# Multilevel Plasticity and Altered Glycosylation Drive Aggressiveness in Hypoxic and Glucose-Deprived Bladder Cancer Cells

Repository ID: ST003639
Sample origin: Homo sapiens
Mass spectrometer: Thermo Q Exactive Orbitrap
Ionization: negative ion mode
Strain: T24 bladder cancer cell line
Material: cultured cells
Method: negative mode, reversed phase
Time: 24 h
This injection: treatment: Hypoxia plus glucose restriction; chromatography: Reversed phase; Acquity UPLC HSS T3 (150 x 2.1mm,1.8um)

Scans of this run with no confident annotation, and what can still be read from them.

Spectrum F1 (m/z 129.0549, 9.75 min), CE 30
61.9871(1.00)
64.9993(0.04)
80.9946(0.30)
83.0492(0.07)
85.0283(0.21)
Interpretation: Ion formula probably C6H9O3-. A better scan would help confirm this. Much of the strong signal is not assigned to this ion. The spectrum may be mixed.

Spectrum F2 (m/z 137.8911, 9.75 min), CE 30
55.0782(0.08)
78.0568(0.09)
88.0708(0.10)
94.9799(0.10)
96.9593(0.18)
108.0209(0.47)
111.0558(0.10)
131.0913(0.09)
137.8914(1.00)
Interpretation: No confident formula. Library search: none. The spectrum may be mixed.

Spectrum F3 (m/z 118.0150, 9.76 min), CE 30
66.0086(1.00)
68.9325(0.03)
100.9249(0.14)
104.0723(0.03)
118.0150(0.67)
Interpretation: Ion formula probably C3H4NO4-. A better scan would help confirm this.

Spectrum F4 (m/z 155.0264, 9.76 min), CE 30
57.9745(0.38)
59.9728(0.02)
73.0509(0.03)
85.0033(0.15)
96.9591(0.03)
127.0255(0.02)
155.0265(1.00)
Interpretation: Likely inorganic or metal-containing ion. (p = 0.80)

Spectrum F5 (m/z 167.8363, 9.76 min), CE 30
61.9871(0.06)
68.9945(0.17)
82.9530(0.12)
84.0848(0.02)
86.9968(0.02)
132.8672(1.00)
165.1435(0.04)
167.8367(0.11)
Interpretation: Likely inorganic or metal-containing ion. (p = 0.80)

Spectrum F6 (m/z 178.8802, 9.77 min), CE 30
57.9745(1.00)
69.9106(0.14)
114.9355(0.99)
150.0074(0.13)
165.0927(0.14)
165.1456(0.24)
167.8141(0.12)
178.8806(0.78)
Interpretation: Likely inorganic or metal-containing ion. (p = 0.80)

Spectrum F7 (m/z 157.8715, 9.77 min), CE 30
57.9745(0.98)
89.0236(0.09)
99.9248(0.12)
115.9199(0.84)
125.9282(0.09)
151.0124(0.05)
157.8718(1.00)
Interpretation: Likely inorganic or metal-containing ion. (p = 0.80) The spectrum may be mixed.

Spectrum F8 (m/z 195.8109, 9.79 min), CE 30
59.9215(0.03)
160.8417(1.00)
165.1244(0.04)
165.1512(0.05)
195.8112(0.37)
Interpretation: Likely inorganic or metal-containing ion. (p = 0.65)

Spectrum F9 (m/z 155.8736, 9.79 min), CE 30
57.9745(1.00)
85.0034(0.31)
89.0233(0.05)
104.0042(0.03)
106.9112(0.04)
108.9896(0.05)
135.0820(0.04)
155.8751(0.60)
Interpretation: Likely inorganic or metal-containing ion. A better scan would help confirm this. (p = 0.78)

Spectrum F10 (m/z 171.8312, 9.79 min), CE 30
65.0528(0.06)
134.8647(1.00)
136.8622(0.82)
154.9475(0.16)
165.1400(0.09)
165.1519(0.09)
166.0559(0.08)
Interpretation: Likely inorganic or metal-containing ion. A better scan would help confirm this. (p = 0.78) The spectrum may be mixed.

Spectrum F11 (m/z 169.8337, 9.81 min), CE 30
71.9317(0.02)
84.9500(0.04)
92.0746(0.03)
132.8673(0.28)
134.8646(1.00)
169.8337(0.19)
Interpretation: Likely inorganic or metal-containing ion. A better scan would help confirm this. (p = 0.78)

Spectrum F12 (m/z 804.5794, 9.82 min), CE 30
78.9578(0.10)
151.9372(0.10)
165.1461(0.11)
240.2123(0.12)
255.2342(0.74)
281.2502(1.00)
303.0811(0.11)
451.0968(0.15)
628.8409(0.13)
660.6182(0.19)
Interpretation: Probably PC 34:1, C42H82NO8P, as [M+HCOO]-. (p = 0.85).
Assigned peaks: m/z 255.2342 C16H31O2- | m/z 281.2502 C18H33O2- | m/z 303.0811 C16H16O4P-

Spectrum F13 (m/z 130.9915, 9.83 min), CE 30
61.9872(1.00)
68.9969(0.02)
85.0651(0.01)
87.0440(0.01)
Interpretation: Likely inorganic or metal-containing ion. A better scan would help confirm this. (p = 0.75)

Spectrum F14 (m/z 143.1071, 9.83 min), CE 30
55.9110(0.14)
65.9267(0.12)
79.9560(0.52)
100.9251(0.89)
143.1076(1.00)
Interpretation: Likely inorganic or metal-containing ion. A better scan would help confirm this. (p = 0.78)

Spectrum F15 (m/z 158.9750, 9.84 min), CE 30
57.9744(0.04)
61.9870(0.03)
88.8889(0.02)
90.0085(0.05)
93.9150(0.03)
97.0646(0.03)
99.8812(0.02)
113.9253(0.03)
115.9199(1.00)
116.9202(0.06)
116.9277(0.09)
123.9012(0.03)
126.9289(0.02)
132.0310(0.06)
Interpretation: Likely inorganic or metal-containing ion. (p = 0.80)
